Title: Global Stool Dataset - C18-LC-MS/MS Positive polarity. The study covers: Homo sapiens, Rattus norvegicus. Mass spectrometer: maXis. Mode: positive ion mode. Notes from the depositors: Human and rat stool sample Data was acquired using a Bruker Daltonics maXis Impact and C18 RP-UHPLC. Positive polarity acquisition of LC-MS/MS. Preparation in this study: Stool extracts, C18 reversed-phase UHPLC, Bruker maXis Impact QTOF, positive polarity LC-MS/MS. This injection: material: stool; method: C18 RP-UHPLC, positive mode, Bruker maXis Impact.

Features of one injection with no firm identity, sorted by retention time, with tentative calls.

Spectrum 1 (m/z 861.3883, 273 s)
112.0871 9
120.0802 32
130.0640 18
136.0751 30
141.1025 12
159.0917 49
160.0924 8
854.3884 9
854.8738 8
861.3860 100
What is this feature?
Low-mass fragments fit 141.1025 C7H13N2O+, 130.0640 C9H8N+, 120.0802 C8H10N+. Possible markers: 130.0640 (indole methylene), 120.0802 (phenylalanine immonium).

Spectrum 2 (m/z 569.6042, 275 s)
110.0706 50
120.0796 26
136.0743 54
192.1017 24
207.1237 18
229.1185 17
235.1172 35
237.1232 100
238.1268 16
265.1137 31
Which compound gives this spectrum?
Low-mass fragments fit 120.0796 C8H10N+, 110.0706 C5H8N3+. Possible markers: 120.0796 (phenylalanine immonium), 110.0706 (histidine immonium).

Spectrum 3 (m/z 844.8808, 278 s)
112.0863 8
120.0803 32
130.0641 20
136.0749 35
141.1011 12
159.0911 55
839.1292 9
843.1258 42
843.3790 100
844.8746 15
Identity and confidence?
Low-mass fragments fit 159.0911 C10H11N2+, 130.0641 C9H8N+, 120.0803 C8H10N+, 112.0863 C5H10N3+. Possible markers: 159.0911 (tryptophan immonium), 130.0641 (indole methylene), 120.0803 (phenylalanine immonium).

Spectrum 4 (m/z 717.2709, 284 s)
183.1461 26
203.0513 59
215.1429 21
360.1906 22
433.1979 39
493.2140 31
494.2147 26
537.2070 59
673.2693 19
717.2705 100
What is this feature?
Tentative composition C34H46NaO15+.
Structure candidates for C34H46O15 [M+Na]+, most likely first: Nomilin glucoside, CC(=O)OC1CC(=O)OC(C)(C)C2CC(=O)C3(C)C(CCC(C)(C(OC4OC(CO)C(O)C(O)C4O)c4ccoc4)C34OC4C(=O)O)C12C, p=0.21; not listed, p=0.79
Peak formulas, by exact mass: 717.2705 C34H46NaO15+ (precursor); 537.2070 C28H34NaO9+; 494.2147 C25H34O10+•; 493.2140 C18H37O15+; 215.1429 C15H19O+; 203.0513 C6H12NaO6+

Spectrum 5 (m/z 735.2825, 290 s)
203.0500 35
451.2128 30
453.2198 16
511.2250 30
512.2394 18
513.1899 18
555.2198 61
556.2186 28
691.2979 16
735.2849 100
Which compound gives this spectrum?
Tentative composition C34H48NaO16+.
Structure candidates for C34H48O16 [M+Na]+, most likely first: Nomilinic acid glycoside, CC(=O)OC(CC(=O)O)C1(C)C(C(C)(C)O)CC(=O)C2(C)C1CCC(C)(C(OC1OC(CO)C(O)C(O)C1O)c1ccoc1)C21OC1C(=O)O, p=0.16; not listed, p=0.84
Peak formulas, by exact mass: 735.2849 C34H48NaO16+ (precursor); 555.2198 C28H36NaO10+; 513.1899 C22H34NaO12+

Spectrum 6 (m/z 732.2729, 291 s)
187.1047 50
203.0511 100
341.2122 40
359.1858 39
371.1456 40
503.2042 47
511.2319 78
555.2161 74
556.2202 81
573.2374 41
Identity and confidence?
No annotation.

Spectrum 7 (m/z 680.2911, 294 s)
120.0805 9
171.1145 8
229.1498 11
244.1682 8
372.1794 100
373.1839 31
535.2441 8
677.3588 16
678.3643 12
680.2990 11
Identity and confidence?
Tentative composition C33H46NO14+.
Peak formulas, by exact mass: 372.1794 C21H26NO5+; 244.1682 C16H22NO+; 120.0805 C8H10N+

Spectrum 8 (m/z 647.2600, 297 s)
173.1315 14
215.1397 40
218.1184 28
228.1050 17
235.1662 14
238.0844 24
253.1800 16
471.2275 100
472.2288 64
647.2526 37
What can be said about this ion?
Precursor loses C6H8O6 to 471.2275. Low-mass fragments fit 173.1315 C13H17+.

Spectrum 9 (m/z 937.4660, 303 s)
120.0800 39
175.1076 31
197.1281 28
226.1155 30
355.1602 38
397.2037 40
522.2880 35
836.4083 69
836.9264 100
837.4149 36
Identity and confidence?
Low-mass fragments fit 120.0800 C8H10N+. Possible markers: 120.0800 (phenylalanine immonium).

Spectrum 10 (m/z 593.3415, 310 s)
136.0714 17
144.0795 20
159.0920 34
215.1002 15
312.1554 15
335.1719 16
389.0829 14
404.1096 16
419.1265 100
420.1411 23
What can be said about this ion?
Low-mass fragments fit 144.0795 C10H10N+.

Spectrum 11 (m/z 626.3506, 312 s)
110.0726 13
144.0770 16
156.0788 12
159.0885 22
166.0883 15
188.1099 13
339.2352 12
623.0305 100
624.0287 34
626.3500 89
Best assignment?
No confident match or formula.

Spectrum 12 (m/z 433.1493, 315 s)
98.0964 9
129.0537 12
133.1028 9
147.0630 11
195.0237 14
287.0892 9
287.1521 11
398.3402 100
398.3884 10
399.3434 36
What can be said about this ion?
Low-mass fragments fit 98.0964 C6H12N+.

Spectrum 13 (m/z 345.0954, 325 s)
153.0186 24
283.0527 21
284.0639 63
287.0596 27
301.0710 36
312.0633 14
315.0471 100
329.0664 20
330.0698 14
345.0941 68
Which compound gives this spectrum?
Ion C18H17O7+, likely [M+H]+ of C18H16O7; structure open.
Structure candidates for C18H16O7 [M+H]+, most likely first: 5,7-dihydroxy-2-(2,3,4-trimethoxyphenyl)chromen-4-one, COc1ccc(-c2cc(=O)c3c(O)cc(O)cc3o2)c(OC)c1OC, p=0.08; Cirsilineol, COc1cc(-c2cc(=O)c3c(O)c(OC)c(OC)cc3o2)ccc1O, p=0.08; not listed, p=0.84
Peak formulas, by exact mass: 345.0941 C18H17O7+ (precursor); 329.0664 C17H13O7+ loss of CH4; 315.0471 C16H11O7+ loss of C2H6; 312.0633 C17H12O6+•; 301.0710 C16H13O6+ loss of C2H4O; 153.0186 C7H5O4+

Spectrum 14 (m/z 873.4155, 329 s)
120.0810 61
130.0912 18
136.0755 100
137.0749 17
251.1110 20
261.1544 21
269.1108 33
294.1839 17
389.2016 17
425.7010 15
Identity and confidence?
Low-mass fragments fit 136.0755 C8H10NO+, 120.0810 C8H10N+. Possible markers: 136.0755 (tyrosine immonium), 120.0810 (phenylalanine immonium).

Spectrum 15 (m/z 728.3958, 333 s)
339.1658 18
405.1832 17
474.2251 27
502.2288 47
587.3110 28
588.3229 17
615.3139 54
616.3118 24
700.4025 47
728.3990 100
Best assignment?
Tentative composition C36H54N7O9+.
Structure candidates for C36H53N7O9 [M+H]+, most likely first: CC(C)CC1NC(=O)C(Cc2ccc(O)cc2)NC(=O)CNC(=O)C(CO)NC(=O)C2CCCN2C(=O)C2CCCN2C(=O)C(CC(C)C)NC1=O, p=0.15; Citrusin III, CC(C)CC1NC(=O)C2CCCN2C(=O)C(CO)NC(=O)CNC(=O)C(Cc2ccc(O)cc2)NC(=O)C2CCCN2C(=O)C(CC(C)C)NC1=O, p=0.09; not listed, p=0.76
Peak formulas, by exact mass: 728.3990 C36H54N7O9+ (precursor); 700.4025 C35H54N7O8+ loss of CO; 616.3118 C34H42N5O6+; 588.3229 C31H46N3O8+; 502.2288 C24H32N5O7+; 474.2251 C29H32NO5+
